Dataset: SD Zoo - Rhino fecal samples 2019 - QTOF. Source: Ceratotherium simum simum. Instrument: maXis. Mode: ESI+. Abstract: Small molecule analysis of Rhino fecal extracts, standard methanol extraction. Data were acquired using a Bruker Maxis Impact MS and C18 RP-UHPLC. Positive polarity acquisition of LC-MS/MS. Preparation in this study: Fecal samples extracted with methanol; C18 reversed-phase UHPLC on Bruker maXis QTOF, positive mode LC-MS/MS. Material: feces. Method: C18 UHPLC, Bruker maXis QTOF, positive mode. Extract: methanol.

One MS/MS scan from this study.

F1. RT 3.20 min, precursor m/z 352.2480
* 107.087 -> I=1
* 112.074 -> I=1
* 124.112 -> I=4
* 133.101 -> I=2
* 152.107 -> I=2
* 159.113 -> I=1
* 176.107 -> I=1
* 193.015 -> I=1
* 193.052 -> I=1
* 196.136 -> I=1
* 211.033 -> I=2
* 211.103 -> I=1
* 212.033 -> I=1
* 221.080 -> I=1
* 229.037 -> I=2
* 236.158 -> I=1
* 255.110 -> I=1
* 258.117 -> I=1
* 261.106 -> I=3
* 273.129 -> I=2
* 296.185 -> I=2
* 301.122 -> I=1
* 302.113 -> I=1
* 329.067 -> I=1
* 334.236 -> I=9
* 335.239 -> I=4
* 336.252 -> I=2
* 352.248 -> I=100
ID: Composition C20H34NO4+; not identified further.
